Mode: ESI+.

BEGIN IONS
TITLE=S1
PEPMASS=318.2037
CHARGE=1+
60.0450 75 C2H6NO+
72.0812 202 C4H10N+
86.0967 223 C5H12N+
87.0556 134 C3H7N2O+
114.0916 82 C6H12NO+
132.1022 49 C6H14NO2+
159.1132 999 C7H15N2O2+
173.1288 600 C8H17N2O2+
187.1081 233 C8H15N2O3+
201.1238 124 C9H17N2O3+
END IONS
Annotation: [M+H]+ of C14H27N3O5; a weak lead is Ser-Val-Leu, CC(C)CC(NC(=O)C(NC(=O)C(N)CO)C(C)C)C(=O)O or something close to it. Class: Carboxylic acids and derivatives. (p = 0.52). RT = 1.8 min.
Possible structures for C14H27N3O5 [M+H]+ (probability): Ser-Val-Ile, CCC(C)C(NC(=O)C(NC(=O)C(N)CO)C(C)C)C(=O)O: 0.20 | Ser-Val-Leu, CC(C)CC(NC(=O)C(NC(=O)C(N)CO)C(C)C)C(=O)O: 0.15 | Ser-Leu-Val, CC(C)CC(NC(=O)C(N)CO)C(=O)NC(C(=O)O)C(C)C: 0.07 | other: 0.58

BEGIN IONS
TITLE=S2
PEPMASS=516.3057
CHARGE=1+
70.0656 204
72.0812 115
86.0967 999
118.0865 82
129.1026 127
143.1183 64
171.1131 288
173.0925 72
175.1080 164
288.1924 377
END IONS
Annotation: Ranked ion formulas (unconfirmed): C26H43N3NaO6+, score 0.13. Fragments with one fitting formula: 173.0925 C7H13N2O3+, 171.1131 C8H15N2O2+, 143.1183 C7H15N2O+, 129.1026 C6H13N2O+, 118.0865 C5H12NO2+, 86.0967 C5H12N+, 72.0812 C4H10N+, 70.0656 C4H8N+. RT = 1.8 min

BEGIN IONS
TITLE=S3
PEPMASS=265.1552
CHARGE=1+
55.0548 51 C4H7+
72.0812 999 C4H10N+
120.0810 105 C8H10N+
166.0866 155 C9H12NO2+
END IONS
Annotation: [M+H]+ of C14H20N2O3; probably Valylphenylalanine, CC(C)C(N)C(=O)NC(Cc1ccccc1)C(=O)O or a near isomer. Class: Carboxylic acids and derivatives. (p = 0.77). RT = 1.8 min.
Possible structures for C14H20N2O3 [M+H]+ (probability): Valylphenylalanine, CC(C)C(N)C(=O)NC(Cc1ccccc1)C(=O)O: 0.77 | other: 0.23

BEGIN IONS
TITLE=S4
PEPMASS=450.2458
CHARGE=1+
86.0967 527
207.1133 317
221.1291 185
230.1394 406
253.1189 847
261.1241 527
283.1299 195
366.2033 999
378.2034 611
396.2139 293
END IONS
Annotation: Reads as magnesium adduct ion (MgC18H39N4O5Cl+). (p = 0.74). RT = 1.8 min

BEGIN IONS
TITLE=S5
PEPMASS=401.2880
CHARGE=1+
70.0656 354 C4H8N+
72.0813 106 C4H10N+
86.0967 512 C5H12N+
175.1195 238 C6H15N4O2+
229.1557 90 C11H21N2O3+
253.1666 322 C12H21N4O2+
270.1933 92 C12H24N5O2+
271.1772 220 C12H23N4O3+
288.2038 999 C12H26N5O3+
401.2881 909 C18H37N6O4+ (precursor)
END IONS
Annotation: [M+H]+ of C18H36N6O4; a weak lead is Ile-Arg-Leu, CCC(C)C(N)C(=O)NC(CCCN=C(N)N)C(=O)NC(CC(C)C)C(=O)O or something close to it. Class: Polypeptides. (p = 0.53). RT = 1.8 min

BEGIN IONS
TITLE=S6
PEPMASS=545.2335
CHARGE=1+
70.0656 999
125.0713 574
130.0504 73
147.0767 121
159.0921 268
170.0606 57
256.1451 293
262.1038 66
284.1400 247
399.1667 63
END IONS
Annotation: Fragments with one fitting formula: 159.0921 C10H11N2+, 147.0767 C5H11N2O3+, 130.0504 C5H8NO3+, 125.0713 C6H9N2O+, 70.0656 C4H8N+. RT = 1.8 min

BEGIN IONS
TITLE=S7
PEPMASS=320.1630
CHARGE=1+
70.0656 999 C4H8N+
75.0557 112 C2H7N2O+
86.0967 466 C5H12N+
104.0530 104
143.1182 762 C7H15N2O+
150.0586 307
155.0818 194 C7H11N2O2+
171.1132 125 C8H15N2O2+
173.0924 113 C7H13N2O3+
320.1613 133 C16H22N3O4+ (precursor)
END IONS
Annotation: C16H22N3O4+; most likely C16H21N3O4 as [M+H]+. No structure assigned. (p = 0.71). RT = 1.9 min.
Possible structures for C16H21N3O4 [M+H]+ (probability): Pro-Gly-Phe, O=C(CNC(=O)C1CCCN1)NC(Cc1ccccc1)C(=O)O: 0.14 | Phe-Pro-Gly, NC(Cc1ccccc1)C(=O)N1CCCC1C(=O)NCC(=O)O: 0.08 | Gly-Pro-Phe, NCC(=O)N1CCCC1C(=O)NC(Cc1ccccc1)C(=O)O: 0.06 | other: 0.72

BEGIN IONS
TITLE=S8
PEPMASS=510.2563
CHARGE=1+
70.0657 207 C4H8N+
86.0967 263 C5H12N+
87.1001 62
110.0715 999 C5H8N3+
111.0684 71
111.0750 298
227.1145 114 C9H15N4O3+
228.1179 82
393.2151 59
510.2585 157 C23H36N5O8+ (precursor)
END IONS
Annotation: Ion formula probably C23H36N5O8+. Another ion of the same compound would help confirm this. (p = 0.78). RT = 1.9 min

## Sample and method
Organism: Bacteroides thetaiotaomicron
Acquired on: Q Exactive
Preparation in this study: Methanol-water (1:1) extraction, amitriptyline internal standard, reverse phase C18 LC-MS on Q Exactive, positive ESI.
Medium: diluted BHI
Treatment: IQ
Extract: methanol-water (1:1)
Strain: VPI-5482
Time: 24 h
Material: culture supernatant
Setting: anaerobic
Method: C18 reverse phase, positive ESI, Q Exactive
Dose: 10 uL
Project: Bacteroides thetaiotaomicron
Keywords: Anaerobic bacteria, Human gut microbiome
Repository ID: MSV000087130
